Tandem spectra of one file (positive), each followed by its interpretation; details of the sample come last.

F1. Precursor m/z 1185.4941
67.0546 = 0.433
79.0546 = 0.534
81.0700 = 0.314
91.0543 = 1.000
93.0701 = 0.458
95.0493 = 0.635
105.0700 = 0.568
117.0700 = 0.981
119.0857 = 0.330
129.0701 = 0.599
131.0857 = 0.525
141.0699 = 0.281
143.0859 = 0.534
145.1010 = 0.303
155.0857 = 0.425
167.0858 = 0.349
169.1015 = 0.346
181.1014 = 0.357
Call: Small ions: 169.1015 C13H13+, 155.0857 C12H11+, 145.1010 C11H13+, 143.0859 C11H11+, 141.0699 C11H9+, 131.0857 C10H11+, 129.0701 C10H9+, 119.0857 C9H11+, 117.0700 C9H9+, 105.0700 C8H9+, 93.0701 C7H9+, 91.0543 C7H7+, 81.0700 C6H9+, 79.0546 C6H7+, 67.0546 C5H7+. Retention time: 3.9 min.

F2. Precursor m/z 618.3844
81.0701 = 0.157 (C6H9+)
83.0858 = 0.156 (C6H11+)
89.0598 = 0.097 (C4H9O2+)
97.1013 = 0.340 (C7H13+)
107.0856 = 0.109 (C8H11+)
123.1169 = 0.224 (C9H15+)
125.0962 = 0.458 (C8H13O+)
133.1012 = 0.134 (C10H13+)
171.1017 = 0.138 (C9H15O3+)
187.1330 = 0.133 (C10H19O3+)
189.1122 = 0.426 (C9H17O4+)
227.1282 = 1.000 (C12H19O4+)
228.1316 = 0.108
245.1384 = 0.103 (C12H21O5+)
397.2226 = 0.286 (C21H33O7+)
413.2538 = 0.419 (C22H37O7+)
415.2328 = 0.187 (C21H35O8+)
583.3487 = 0.141 (C31H51O10+)
Call: Best ion formula, uncertain: C31H56NO11+. Retention time: 3.9 min.

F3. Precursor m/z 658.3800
59.0496 = 0.323 (C3H7O+)
71.0860 = 0.215 (C5H11+)
73.0288 = 0.280 (C3H5O2+)
81.0702 = 0.395 (C6H9+)
87.0442 = 0.328 (C4H7O2+)
89.0599 = 1.000 (C4H9O2+)
93.0700 = 0.271 (C7H9+)
95.0857 = 0.298 (C7H11+)
97.1014 = 0.330 (C7H13+)
107.0856 = 0.290 (C8H11+)
109.1015 = 0.299 (C8H13+)
125.0961 = 0.487 (C8H13O+)
133.0860 = 0.446 (C6H13O3+)
133.1015 = 0.243 (C10H13+)
163.1119 = 0.232 (C11H15O+)
189.1121 = 0.289 (C9H17O4+)
227.1284 = 0.849 (C12H19O4+)
337.1067 = 0.251 (C20H17O5+)
Call: Likely formula C33H52O12 ([M+NH4]+, ion C33H56NO12+). This scan alone may not settle the call. Retention time: 3.9 min.

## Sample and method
Source: Homo sapiens
Acquired on: Q Exactive
Time: day 4
Extract: ethanol-water (9:1)
Material: arm skin swab
Method: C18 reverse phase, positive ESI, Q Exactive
Keywords: SEED, untargeted metabolomics, fecal
